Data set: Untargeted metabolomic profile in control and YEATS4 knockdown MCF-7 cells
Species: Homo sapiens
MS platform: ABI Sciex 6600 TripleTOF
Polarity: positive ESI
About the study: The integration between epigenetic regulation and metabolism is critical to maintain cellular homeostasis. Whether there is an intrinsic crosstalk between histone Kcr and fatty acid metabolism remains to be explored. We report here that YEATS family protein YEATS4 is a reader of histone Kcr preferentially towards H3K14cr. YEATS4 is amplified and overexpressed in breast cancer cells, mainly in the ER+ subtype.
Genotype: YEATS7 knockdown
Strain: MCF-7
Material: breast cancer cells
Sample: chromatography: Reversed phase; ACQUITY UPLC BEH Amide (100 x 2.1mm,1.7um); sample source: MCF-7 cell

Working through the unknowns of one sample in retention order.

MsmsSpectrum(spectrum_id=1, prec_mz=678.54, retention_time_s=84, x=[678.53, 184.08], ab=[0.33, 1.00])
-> Ion formula C37H77NO7P+; adduct and structure open. This scan alone may not settle the call.

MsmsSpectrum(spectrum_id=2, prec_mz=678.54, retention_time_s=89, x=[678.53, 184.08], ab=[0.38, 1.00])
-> Ion formula C37H77NO7P+; adduct and structure open. This scan alone may not settle the call.

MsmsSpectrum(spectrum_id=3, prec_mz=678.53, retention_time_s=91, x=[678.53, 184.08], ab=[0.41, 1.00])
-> Ion formula C37H77NO7P+; adduct and structure open. This scan alone may not settle the call.

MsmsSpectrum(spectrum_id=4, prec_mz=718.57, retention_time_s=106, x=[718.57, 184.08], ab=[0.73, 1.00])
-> Tentative composition C40H81NO7P+. This scan alone may not settle the call.

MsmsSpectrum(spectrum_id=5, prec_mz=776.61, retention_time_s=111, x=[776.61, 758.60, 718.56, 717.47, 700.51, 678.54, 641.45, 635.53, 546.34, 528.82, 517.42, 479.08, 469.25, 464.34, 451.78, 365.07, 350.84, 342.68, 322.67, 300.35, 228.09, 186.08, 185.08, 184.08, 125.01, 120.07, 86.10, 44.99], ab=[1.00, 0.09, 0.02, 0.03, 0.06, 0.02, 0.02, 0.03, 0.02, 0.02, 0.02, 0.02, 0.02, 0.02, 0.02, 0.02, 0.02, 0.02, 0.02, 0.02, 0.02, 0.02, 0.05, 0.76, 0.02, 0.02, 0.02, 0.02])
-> Tentative composition C43H87NO8P+. This scan alone may not settle the call.

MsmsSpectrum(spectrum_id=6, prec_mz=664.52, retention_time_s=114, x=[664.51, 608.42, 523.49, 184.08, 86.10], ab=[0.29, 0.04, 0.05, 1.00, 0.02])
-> Tentative composition C36H75NO7P+. This scan alone may not settle the call. (p = 0.80)

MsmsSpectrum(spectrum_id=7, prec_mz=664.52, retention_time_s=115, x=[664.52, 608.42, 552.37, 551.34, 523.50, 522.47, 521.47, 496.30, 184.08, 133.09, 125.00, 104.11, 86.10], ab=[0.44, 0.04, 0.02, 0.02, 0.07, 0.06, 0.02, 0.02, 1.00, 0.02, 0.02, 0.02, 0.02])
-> Ion formula C36H75NO7P+; adduct and structure open. This scan alone may not settle the call.

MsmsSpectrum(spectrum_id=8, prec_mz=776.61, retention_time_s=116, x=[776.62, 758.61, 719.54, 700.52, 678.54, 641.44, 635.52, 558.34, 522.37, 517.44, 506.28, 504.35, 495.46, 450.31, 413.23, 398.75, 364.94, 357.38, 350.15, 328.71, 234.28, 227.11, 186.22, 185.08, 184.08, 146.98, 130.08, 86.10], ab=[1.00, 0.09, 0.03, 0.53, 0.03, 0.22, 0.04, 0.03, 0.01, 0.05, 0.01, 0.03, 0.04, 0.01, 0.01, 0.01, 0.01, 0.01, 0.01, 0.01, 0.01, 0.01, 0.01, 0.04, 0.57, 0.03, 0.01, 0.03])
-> Tentative composition C43H87NO8P+. This scan alone may not settle the call.

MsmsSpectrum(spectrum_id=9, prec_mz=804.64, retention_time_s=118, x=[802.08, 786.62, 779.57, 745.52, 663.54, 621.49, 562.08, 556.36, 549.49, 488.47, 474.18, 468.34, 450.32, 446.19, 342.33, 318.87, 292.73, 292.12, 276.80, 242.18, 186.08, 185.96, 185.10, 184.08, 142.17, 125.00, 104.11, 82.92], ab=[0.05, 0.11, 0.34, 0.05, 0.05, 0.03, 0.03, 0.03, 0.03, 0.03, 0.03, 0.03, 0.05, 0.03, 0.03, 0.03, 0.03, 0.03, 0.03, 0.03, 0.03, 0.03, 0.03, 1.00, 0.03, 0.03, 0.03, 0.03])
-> Tentative composition C45H91NO8P+. This scan alone may not settle the call.

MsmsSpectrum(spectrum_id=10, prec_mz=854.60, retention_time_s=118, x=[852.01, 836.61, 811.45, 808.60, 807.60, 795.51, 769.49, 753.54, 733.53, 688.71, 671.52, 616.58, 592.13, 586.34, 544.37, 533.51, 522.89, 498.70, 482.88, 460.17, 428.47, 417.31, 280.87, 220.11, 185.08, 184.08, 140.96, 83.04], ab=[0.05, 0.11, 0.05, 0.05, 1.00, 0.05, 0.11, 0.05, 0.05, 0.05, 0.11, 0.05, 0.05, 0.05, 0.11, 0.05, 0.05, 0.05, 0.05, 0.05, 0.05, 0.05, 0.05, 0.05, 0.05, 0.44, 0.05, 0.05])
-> Tentative composition C46H90KNO8P+. This ion alone may not settle the call.

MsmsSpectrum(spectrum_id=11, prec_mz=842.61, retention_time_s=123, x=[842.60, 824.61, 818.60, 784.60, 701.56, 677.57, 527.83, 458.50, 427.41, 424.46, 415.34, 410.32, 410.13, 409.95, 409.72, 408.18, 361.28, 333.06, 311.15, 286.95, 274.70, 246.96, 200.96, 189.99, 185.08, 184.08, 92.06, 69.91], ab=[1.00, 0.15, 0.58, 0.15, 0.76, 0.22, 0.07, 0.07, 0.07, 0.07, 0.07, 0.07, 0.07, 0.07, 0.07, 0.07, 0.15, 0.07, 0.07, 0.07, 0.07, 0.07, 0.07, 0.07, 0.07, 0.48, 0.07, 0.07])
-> A weak lead: PC O-40:6, C48H86NO7P, [M+Na]+. This ion alone may not settle the call. (p = 0.64)

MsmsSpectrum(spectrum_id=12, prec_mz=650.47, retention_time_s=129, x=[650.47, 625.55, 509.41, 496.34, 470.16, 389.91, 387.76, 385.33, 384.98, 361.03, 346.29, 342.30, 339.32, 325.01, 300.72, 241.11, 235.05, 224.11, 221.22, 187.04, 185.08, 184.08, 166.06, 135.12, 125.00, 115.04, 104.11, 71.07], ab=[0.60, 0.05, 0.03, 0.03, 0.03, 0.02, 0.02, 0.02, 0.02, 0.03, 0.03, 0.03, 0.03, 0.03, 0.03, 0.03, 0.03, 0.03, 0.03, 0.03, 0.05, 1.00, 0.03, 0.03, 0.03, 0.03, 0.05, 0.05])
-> Probably PC 26:0, C34H68NO8P, as [M+H]+. This scan alone may not settle the call. (p = 0.70)

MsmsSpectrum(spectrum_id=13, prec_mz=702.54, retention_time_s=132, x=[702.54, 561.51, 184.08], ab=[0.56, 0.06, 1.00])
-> Tentative composition C39H77NO7P+. This ion alone may not settle the call.

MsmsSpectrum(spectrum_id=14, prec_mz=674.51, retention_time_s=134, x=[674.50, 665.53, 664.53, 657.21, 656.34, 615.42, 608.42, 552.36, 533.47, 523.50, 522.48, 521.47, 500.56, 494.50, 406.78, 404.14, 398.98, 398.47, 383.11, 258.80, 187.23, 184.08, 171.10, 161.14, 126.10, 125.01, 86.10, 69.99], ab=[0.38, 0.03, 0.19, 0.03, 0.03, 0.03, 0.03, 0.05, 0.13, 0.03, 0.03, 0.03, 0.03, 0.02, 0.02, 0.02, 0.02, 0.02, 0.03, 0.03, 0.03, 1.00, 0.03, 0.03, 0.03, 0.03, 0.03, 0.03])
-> Tentative composition C37H73NO7P+. The call may need more than this one scan. (p = 0.73)

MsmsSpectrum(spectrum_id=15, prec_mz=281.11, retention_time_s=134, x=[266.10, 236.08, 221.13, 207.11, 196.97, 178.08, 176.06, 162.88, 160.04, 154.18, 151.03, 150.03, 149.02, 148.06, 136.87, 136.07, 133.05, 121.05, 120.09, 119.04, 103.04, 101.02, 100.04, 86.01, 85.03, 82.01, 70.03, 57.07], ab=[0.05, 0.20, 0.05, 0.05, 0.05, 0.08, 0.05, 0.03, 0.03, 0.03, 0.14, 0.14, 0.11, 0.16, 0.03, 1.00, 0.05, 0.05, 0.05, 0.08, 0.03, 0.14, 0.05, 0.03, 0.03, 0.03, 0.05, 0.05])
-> Tentative composition C13H17N2O5+. The call may need more than this one scan.

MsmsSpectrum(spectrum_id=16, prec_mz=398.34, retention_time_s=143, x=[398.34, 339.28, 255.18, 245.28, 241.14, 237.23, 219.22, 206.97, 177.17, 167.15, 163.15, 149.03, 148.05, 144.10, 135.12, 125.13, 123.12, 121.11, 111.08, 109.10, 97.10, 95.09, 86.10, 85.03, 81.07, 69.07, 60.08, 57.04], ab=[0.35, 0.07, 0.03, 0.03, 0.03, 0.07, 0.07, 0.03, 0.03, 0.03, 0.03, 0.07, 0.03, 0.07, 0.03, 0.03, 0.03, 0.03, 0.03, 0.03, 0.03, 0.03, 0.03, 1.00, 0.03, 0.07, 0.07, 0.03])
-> Tentative composition C27H44NO+. The call may need more than this one scan.

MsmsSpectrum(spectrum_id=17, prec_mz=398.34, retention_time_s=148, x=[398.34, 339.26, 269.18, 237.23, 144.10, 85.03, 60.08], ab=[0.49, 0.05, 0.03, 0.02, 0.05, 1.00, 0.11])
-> Tentative composition C27H44NO+. The call may need more than this one scan.

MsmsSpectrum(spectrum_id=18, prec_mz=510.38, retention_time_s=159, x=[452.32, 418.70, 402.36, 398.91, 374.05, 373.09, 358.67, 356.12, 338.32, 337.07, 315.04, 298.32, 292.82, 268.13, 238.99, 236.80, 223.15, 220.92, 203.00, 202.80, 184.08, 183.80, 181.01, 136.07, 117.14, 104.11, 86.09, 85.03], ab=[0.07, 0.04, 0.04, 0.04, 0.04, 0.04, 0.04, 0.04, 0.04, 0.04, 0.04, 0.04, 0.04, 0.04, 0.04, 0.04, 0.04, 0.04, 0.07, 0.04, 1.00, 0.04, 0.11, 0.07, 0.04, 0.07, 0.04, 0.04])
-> Tentative composition C29H52NO6+. The call may need more than this one scan.

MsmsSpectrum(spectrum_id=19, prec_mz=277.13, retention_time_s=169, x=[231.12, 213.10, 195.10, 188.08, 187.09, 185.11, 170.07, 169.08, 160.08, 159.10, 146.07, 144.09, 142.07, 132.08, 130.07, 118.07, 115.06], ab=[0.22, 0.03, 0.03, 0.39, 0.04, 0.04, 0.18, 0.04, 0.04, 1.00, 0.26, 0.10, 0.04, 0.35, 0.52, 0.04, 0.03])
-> Tentative composition C13H17N4O3+. This scan alone may not settle the call.
